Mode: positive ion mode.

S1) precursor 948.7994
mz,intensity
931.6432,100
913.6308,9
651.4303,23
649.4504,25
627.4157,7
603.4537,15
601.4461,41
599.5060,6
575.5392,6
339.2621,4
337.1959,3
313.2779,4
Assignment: Tentative composition C61H106NO6+. Much of the strong signal is not assigned to this ion. RT = 1423 s

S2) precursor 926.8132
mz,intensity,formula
909.7891,100,C59H105O6+ (NH3 lost)
909.2783,13,
891.5920,3,
783.6411,6,
651.4410,3,
629.5641,12,
627.4745,5,
601.6285,6,C42H81O+
578.5398,3,
555.5236,6,
Assignment: Tentative composition C59H108NO6+. RT = 1447 s

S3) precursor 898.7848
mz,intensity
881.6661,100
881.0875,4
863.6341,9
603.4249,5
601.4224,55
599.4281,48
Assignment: Tentative composition C57H104NO6+. Much of the strong signal is not assigned to this ion. RT = 1448 s

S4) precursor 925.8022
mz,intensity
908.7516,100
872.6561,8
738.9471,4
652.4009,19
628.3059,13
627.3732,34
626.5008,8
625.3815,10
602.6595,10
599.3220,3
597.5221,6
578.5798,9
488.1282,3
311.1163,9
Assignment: Tentative composition C59H106NO6+. The selected precursor is its M+1 isotope peak. RT = 1449 s

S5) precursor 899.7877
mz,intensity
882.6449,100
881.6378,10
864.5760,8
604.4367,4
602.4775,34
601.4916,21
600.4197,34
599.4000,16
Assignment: Tentative composition C57H104NO6+. The selected precursor is its M+1 isotope peak. RT = 1452 s

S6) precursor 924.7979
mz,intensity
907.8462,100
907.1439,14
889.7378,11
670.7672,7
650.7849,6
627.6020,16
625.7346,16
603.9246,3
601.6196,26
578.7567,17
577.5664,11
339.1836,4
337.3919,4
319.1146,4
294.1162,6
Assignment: Tentative composition C59H106NO6+. This scan alone may not settle the call. Much of the strong signal is not assigned to this ion. RT = 1455 s

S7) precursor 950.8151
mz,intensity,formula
933.8095,100,
915.9568,9,
823.6569,5,
653.4540,14,
651.4342,47,
629.9161,5,
627.4966,3,
605.4699,4,
604.3162,6,
603.6769,7,C43H87+
601.4312,13,
599.1981,5,
589.1935,6,
575.3165,10,
525.2100,4,
443.3810,5,
403.6871,6,
371.1703,4,
369.3796,13,
367.1952,11,
Assignment: Tentative composition C61H108NO6+. This scan alone may not settle the call. RT = 1460 s

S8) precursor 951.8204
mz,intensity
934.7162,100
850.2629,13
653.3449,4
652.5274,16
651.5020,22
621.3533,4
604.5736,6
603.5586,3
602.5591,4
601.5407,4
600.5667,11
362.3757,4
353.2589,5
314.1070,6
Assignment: Tentative composition C61H108NO6+. The selected precursor is its M+1 isotope peak. RT = 1464 s

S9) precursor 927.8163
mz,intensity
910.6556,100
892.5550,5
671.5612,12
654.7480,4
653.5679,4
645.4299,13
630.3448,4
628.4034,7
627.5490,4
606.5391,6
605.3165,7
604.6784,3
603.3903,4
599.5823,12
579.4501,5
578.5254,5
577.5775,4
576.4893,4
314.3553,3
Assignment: Tentative composition C59H108NO6+. The selected precursor is its M+1 isotope peak. RT = 1465 s

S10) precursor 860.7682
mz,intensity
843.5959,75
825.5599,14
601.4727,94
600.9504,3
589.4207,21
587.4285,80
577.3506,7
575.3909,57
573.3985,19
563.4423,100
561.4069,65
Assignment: Tentative composition C54H102NO6+. This scan alone may not settle the call. Much of the strong signal is not assigned to this ion. RT = 1467 s

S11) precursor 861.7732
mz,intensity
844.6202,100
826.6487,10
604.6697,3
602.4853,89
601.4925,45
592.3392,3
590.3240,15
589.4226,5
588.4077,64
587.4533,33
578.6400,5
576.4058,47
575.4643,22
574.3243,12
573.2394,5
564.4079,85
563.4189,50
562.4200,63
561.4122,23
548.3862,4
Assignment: Tentative composition C54H102NO6+. The selected precursor is its M+1 isotope peak. RT = 1467 s

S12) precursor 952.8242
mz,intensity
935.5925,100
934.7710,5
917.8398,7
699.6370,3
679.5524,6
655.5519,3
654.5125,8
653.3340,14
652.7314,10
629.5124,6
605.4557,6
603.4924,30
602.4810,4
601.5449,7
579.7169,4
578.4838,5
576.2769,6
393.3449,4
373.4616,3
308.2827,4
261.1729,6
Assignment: Tentative composition C61H110NO6+. This scan alone may not settle the call. Much of the strong signal is not assigned to this ion. RT = 1471 s

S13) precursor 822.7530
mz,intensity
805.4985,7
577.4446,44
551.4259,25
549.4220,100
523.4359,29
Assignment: Tentative composition C51H100NO6+. This scan alone may not settle the call. Much of the strong signal is not assigned to this ion. RT = 1498 s

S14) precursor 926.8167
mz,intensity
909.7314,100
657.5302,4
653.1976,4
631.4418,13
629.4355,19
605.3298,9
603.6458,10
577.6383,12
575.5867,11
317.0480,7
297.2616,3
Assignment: Tentative composition C59H108NO6+. Much of the strong signal is not assigned to this ion. RT = 1526 s

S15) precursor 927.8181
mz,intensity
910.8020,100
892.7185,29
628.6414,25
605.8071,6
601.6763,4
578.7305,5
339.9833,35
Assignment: Tentative composition C59H108NO6+. The selected precursor is its M+1 isotope peak. RT = 1526 s

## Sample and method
Sample origin: Mus musculus
MS platform: LTQ-FT Thermo Scientific
Study design: Lipid droplets were isolated from hepatocytes of mice that were fed normal chow, fasted, or fed a high-fat diet. Lipidomic profiles of triacylglycerols and phospholipids were compared to see how nutritional stress changes the lipid droplet lipidome.
Treatment: fasted, normal chow diet
Genotype: wild type
Method: TG positive mode LC-MS, LTQ ion trap
Material: hepatocyte lipid droplets
Project: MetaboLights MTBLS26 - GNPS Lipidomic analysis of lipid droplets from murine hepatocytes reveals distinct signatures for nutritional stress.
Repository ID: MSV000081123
